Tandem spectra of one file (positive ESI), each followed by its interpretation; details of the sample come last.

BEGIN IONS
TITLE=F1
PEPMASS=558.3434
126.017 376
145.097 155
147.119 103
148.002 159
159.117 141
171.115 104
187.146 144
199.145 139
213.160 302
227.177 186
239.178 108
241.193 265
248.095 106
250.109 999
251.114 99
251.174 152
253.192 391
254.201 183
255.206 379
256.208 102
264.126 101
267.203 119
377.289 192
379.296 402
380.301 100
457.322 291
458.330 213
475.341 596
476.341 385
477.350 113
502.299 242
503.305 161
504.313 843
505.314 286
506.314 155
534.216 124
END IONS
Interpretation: Tentatively CC(CCCC(C)C1CCC2C3C(O)CC4CC(O)CCC4(C)C3CC(O)C12C)C(=O)NCCS(=O)(=O)O or a related isomer (C29H51NO7S, [M+H]+). It comes off at 4.9 min.
Chance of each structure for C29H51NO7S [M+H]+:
0.39 CC(CCCC(C)C1CCC2C3C(O)CC4CC(O)CCC4(C)C3CC(O)C12C)C(=O)NCCS(=O)(=O)O
0.61 something else
Annotated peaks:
126.017: C5H4NO3+
147.119: C8H19S+
159.117: C12H15+
171.115: C13H15+
187.146: C14H19+
227.177: C17H23+
239.178: C18H23+
241.193: C18H25+
248.095: C10H18NO4S+
264.126: C11H22NO4S+
379.296: C27H39O+
476.341: C25H50NO5S+ loss of C4H2O2
503.305: C26H47O7S+ loss of C3H5N
504.313: C29H46NO4S+ loss of 3 H2O
506.314: C25H48NO7S+ loss of C4H4

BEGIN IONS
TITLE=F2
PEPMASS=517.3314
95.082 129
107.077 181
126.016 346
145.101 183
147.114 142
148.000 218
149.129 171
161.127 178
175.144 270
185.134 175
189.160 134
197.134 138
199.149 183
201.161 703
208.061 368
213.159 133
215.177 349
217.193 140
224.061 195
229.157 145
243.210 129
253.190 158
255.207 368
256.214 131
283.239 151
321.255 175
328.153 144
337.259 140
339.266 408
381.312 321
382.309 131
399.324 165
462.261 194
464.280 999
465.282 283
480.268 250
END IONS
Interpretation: Best ion formula, uncertain: C26H49N2O6S+. Likely class: Steroids and steroid derivatives. It comes off at 4.9 min.
Chance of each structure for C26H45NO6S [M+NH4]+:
0.05 CC(CCC(=O)NCCS(=O)(=O)O)C1CCC2C1C(C)CC1C2C(O)CC2CC(O)CCC21C
0.04 Taurodeoxycholic acid, CC(CCC(=O)NCCS(=O)(=O)O)C1CCC2C3CCC4CC(O)CCC4(C)C3CC(O)C12C
0.03 CC(CCC(=O)NCCS(=O)(=O)O)C1CCC2C3C(O)CC4C(O)CCCC4(C)C3CCC12C
0.88 something else
Annotated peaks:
145.101: C11H13+
147.114: C6H15N2O2+
149.129: C6H17N2O2+
175.144: C8H19N2O2+
189.160: C9H21N2O2+
197.134: C12H21S+
199.149: C15H19+
201.161: C10H21N2O2+
208.061: C10H10NO4+
213.159: C11H21N2O2+
215.177: C11H23N2O2+
217.193: C16H25+
243.210: C18H27+
253.190: C14H25N2O2+
255.207: C14H27N2O2+
337.259: C17H37O6+
381.312: C22H41N2O3+
399.324: C22H43N2O4+
464.280: C26H42NO4S+ loss of 2 H2O + NH3

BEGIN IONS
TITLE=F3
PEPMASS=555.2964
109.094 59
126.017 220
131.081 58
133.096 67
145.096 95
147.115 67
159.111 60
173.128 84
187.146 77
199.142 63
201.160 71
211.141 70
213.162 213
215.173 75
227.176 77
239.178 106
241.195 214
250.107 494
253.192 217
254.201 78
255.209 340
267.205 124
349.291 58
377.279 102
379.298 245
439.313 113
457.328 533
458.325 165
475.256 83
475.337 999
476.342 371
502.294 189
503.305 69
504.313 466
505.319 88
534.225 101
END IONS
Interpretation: Ion C27H48NaO8S+, likely [M+Na]+ of C27H48O8S; structure open. Likely class: Steroids and steroid derivatives. It comes off at 4.9 min.
Annotated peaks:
457.328: C27H46NaO4+ loss of H2O4S
475.337: C27H48NaO5+ loss of SO3

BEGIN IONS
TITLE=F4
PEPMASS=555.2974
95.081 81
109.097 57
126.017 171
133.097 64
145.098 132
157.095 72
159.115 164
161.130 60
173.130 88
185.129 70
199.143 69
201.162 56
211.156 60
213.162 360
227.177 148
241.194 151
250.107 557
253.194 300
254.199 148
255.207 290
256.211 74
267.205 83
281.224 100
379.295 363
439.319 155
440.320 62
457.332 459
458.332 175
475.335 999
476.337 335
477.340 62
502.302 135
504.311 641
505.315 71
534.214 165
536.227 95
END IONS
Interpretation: Ion C27H48NaO8S+, likely [M+Na]+ of C27H48O8S; structure open. It comes off at 4.9 min.
Annotated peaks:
457.332: C27H46NaO4+ loss of H2O4S
475.335: C27H48NaO5+ loss of SO3

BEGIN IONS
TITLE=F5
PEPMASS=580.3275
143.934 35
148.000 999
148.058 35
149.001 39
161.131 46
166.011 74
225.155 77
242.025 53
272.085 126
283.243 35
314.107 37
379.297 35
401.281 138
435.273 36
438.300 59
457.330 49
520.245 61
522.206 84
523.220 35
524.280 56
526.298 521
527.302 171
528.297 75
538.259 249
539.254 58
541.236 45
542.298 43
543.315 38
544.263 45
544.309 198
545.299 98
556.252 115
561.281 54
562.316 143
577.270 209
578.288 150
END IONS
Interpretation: Ion C29H51NNaO7S+, likely [M+Na]+ of C29H51NO7S; structure open. Likely class: Steroids and steroid derivatives. It comes off at 4.9 min.
Annotated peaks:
148.000: C5H3NNaO3+
166.011: C5H5NNaO4+
562.316: C29H49NNaO6S+ loss of H2O

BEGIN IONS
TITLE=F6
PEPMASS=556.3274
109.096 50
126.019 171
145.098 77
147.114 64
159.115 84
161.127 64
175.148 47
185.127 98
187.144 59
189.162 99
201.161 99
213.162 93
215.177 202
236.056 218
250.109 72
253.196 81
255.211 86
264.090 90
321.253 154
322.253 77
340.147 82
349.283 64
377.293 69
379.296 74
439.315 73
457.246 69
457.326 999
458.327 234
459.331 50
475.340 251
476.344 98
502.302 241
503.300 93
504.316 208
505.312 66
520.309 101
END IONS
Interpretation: Ion C29H50NO7S+, likely [M+H]+ of C29H49NO7S; structure open. A better scan would help confirm this. It comes off at 5.0 min.
Chance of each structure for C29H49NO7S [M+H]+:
0.20 CC(C(=O)CCC(C)C1CCC2C3C(O)CC4CC(O)CCC4(C)C3CCC12C)C(=O)NCCS(=O)(=O)O (in silico)
0.80 something else
Annotated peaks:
126.019: C5H4NO3+
159.115: C12H15+
175.148: C13H19+
189.162: C14H21+
213.162: C16H21+
215.177: C16H23+
236.056: C11H10NO5+
250.109: C10H20NO4S+
255.211: C19H27+
264.090: C10H18NO5S+
322.253: C20H36NS+
379.296: C27H39O+
457.326: C29H45O4+ loss of H5NO3S
475.340: C29H47O5+ loss of H3NO2S
502.302: C29H44NO4S+ loss of 3 H2O
503.300: C26H47O7S+ loss of C3H3N
505.312: C29H45O7+ loss of H5NS
520.309: C29H46NO5S+ loss of 2 H2O

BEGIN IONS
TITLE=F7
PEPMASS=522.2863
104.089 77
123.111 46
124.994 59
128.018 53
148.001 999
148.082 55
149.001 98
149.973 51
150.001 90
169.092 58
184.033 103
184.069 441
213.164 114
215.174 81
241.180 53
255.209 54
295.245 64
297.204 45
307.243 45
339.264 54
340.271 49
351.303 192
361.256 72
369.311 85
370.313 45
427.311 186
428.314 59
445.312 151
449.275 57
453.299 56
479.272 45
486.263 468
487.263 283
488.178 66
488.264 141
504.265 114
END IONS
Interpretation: Likely Taurodeoxycholic acid, CC(CCC(=O)NCCS(=O)(=O)O)C1CCC2C3CCC4CC(O)CCC4(C)C3CC(O)C12C or a close isomer (C26H45NO6S, [M+Na]+). It comes off at 5.2 min.
Chance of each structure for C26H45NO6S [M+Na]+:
0.23 Taurodeoxycholic acid, CC(CCC(=O)NCCS(=O)(=O)O)C1CCC2C3CCC4CC(O)CCC4(C)C3CC(O)C12C
0.09 Taurochenodeoxycholic acid, CC(CCC(=O)NCCS(=O)(=O)O)C1CCC2C3C(O)CC4CC(O)CCC4(C)C3CCC12C
0.06 CC(CCC(=O)NCCS(=O)(=O)O)C1CCC2C3C(O)CC4CCCCC4(C)C3CC(O)C12C
0.06 CC(CCC(=O)NCCS(=O)(=O)O)C1CCC2C1C(C)CC1C2C(O)CC2CC(O)CCC21C
0.56 something else
Annotated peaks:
128.018: CH6NO6+
148.001: C5H3NNaO3+
213.164: C16H21+
241.180: C14H25O3+
339.264: C22H36NaO+
369.311: C24H42NaO+
453.299: C26H45O4S+ loss of NNaO2

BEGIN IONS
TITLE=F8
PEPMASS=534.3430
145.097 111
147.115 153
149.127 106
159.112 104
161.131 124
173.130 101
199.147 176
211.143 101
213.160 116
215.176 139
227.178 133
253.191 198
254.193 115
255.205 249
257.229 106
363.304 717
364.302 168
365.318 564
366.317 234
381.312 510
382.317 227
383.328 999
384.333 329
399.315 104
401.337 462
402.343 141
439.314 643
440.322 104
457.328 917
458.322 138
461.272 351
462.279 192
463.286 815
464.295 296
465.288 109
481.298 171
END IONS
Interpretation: Composition C27H52NO7S+; not identified further. A better scan would help confirm this. It comes off at 5.4 min.

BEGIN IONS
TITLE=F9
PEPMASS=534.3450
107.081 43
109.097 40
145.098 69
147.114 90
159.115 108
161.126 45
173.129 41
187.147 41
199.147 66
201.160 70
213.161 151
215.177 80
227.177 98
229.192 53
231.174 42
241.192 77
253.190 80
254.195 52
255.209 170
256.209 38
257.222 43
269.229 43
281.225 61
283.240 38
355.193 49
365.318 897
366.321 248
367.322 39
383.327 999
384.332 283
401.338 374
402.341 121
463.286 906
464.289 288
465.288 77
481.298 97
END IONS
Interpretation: Best ion formula, uncertain: C27H52NO7S+. It comes off at 5.4 min.

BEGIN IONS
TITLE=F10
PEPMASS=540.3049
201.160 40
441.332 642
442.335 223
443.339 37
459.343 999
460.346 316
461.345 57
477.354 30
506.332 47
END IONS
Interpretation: Ion C27H48NaO7S+, likely [M+Na]+ of C27H48O7S; structure open. The selected precursor is its M+1 isotope peak. It comes off at 5.5 min.

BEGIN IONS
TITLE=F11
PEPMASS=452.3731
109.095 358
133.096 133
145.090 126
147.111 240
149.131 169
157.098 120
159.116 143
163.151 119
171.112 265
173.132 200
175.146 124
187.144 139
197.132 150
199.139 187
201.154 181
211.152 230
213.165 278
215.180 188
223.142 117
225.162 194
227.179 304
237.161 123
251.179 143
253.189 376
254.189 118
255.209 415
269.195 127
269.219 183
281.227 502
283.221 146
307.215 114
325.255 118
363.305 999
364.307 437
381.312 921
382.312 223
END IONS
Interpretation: Best ion formula, uncertain: C27H50NO4+. Much of the strong signal is not assigned to this ion. It comes off at 5.7 min.

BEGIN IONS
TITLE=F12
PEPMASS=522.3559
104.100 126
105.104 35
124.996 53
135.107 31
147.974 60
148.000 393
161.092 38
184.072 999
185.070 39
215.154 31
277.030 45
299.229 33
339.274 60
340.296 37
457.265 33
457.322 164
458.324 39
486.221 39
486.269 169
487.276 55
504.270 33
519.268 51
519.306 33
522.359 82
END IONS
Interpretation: Best ion formula, uncertain: C26H53NO7P+. Likely class: Glycerophospholipids. It comes off at 5.7 min.
Annotated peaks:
184.072: C5H15NO4P+
522.359: C26H53NO7P+ precursor

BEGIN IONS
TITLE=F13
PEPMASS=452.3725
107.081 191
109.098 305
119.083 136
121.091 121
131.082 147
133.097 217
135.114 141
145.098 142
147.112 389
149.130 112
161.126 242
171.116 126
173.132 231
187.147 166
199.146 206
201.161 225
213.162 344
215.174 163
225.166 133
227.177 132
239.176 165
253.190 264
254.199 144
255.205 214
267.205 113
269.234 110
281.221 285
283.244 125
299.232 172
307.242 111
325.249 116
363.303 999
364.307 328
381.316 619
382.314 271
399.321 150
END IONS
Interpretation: Best ion formula, uncertain: C27H50NO4+. A better scan would help confirm this. Much of the strong signal is not assigned to this ion. It comes off at 5.7 min.

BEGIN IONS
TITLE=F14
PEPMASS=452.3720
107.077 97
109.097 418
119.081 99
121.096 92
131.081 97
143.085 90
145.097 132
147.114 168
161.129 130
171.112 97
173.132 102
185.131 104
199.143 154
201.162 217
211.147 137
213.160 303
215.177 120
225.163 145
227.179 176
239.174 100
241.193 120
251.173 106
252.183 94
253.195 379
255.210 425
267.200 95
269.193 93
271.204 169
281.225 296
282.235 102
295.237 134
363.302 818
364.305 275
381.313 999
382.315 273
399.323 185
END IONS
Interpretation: Best ion formula, uncertain: C27H50NO4+. A better scan would help confirm this. Much of the strong signal is not assigned to this ion. It comes off at 5.8 min.

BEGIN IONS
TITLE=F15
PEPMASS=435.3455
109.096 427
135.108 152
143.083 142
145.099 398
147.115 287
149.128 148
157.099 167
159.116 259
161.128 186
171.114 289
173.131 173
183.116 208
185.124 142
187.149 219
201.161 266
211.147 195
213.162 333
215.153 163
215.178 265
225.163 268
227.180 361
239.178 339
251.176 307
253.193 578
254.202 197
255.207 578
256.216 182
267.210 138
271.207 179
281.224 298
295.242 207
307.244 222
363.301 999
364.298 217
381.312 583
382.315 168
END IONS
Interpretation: Ion C27H47O4+, likely [M+H]+ of C27H46O4; structure open. Much of the strong signal is not assigned to this ion. It comes off at 5.8 min.

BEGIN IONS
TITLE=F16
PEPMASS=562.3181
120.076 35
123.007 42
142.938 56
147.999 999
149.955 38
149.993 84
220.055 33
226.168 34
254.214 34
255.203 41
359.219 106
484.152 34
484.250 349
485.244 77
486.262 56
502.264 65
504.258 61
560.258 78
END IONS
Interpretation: Best ion formula, uncertain: C29H49NNaO6S+. This ion alone may not settle the call. It comes off at 5.8 min.
Annotated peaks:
147.999: C5H3NNaO3+
486.262: C26H41NNaO4S+ loss of C3H8O2

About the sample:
Source given for the study: animalia
MS platform: maXis
Preparation in this study: Bile extracts, positive mode LC-MS/MS on a Bruker maXis instrument.
This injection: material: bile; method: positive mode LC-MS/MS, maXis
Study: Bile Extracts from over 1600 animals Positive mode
Keywords: Bile Acids, Animals, Bile Salts
